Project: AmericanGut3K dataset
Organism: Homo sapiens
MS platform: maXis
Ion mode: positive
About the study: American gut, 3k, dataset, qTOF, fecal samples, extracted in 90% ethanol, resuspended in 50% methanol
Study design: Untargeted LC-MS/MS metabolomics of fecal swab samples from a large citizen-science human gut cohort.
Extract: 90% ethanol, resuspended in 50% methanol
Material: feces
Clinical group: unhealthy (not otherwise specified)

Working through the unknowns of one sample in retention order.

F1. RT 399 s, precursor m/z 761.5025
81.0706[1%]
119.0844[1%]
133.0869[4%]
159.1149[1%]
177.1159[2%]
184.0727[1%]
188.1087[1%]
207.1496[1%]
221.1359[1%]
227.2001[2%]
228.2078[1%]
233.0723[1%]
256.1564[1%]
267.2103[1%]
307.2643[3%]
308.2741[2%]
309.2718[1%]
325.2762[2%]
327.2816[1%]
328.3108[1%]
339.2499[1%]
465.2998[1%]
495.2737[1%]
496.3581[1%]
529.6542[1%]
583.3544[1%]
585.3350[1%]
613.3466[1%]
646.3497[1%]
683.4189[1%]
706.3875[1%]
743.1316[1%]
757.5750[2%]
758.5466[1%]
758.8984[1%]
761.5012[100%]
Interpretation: Tentative composition C40H73O13+. A better scan would help confirm this.

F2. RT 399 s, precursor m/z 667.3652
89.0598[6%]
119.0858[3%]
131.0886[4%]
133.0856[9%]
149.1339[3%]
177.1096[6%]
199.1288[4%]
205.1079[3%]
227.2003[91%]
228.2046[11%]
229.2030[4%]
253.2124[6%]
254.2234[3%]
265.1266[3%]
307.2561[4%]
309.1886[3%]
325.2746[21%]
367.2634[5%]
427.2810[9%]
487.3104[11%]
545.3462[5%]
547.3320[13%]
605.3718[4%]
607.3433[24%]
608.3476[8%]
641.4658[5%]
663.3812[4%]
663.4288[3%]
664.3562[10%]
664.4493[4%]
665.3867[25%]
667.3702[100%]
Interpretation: Mass differences fit C2H4O2 to 607.3433. By mass alone: 89.0598 C4H9O2+.

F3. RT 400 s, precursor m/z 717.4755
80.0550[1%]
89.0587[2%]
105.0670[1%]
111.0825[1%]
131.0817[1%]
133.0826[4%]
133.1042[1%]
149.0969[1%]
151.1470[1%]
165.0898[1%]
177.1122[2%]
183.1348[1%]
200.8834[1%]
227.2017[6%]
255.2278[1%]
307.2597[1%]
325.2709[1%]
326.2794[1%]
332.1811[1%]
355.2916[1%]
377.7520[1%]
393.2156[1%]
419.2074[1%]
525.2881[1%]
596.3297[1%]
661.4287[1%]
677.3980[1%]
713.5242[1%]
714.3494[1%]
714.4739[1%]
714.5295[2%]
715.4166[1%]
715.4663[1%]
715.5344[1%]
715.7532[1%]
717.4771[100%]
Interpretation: Tentative composition C38H69O12+. A better scan would help confirm this.

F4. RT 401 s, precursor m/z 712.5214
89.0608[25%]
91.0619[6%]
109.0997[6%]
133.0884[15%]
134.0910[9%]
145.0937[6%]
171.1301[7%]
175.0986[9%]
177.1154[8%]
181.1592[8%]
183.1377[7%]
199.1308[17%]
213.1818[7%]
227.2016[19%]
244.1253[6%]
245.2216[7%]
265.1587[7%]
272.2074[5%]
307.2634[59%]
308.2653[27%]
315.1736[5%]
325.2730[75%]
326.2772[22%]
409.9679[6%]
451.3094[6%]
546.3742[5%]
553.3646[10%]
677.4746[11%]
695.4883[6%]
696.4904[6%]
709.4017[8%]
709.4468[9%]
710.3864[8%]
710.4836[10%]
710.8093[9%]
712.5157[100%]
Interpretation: Tentative composition C36H74NO12+. A better scan would help confirm this.

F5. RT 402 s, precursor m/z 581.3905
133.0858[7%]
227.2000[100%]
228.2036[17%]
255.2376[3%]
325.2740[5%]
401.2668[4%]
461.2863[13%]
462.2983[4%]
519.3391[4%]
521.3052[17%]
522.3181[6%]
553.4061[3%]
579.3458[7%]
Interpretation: [M+H]+ of C29H56O11; a weak lead is CCCCCCCCCCCC(=O)OCCOCCOCCOCCOCCOCCOCCOCCC(=O)O or something close to it.
Assigned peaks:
325.2740 C20H37O3+
227.2000 C14H27O2+
Chance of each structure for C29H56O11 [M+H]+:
0.35 CCCCCCCCCCCC(=O)OCCOCCOCCOCCOCCOCCOCCOCCC(=O)O
0.14 CCCCCCCCCCCC(=O)OCCOCCOCCOCCOCCOCCOCCOCC(=O)OC
0.51 other

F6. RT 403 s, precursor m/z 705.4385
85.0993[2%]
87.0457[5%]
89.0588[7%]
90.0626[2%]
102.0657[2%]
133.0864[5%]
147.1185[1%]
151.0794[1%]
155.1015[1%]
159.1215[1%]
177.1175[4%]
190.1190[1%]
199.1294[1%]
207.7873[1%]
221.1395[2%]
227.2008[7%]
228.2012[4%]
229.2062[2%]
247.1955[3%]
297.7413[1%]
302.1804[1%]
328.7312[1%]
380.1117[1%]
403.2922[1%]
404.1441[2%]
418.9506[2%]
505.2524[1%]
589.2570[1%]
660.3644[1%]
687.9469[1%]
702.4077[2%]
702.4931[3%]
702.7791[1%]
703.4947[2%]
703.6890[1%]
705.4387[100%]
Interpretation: Tentative composition C36H65O13+. A better scan would help confirm this.

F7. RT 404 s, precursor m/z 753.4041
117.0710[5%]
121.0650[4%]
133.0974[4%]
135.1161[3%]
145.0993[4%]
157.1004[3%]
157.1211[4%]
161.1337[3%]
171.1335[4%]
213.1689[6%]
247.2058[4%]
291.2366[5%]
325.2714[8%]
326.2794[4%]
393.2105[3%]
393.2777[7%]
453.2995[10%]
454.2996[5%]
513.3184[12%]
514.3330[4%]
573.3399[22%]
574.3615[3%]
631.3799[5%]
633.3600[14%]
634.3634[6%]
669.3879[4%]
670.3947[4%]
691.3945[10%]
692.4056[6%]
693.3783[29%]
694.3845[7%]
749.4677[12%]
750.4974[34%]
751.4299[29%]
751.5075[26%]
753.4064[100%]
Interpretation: Mass differences fit C2H4O2 to 693.3783, C6H12O6 to 573.3399. By mass alone: 157.1004 C12H13+, 135.1161 C10H15+, 121.0650 C8H9O+.

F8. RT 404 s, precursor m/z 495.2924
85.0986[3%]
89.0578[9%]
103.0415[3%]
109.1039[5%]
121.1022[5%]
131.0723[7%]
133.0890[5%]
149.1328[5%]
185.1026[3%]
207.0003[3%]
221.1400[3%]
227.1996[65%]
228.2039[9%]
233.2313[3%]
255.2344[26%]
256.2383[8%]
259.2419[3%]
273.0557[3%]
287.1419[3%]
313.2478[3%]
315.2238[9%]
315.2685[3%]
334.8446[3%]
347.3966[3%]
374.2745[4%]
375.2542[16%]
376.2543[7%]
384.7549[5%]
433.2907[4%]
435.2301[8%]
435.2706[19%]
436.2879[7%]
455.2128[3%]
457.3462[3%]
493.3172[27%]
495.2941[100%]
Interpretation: Tentative composition C25H44NaO8+. A better scan would help confirm this.
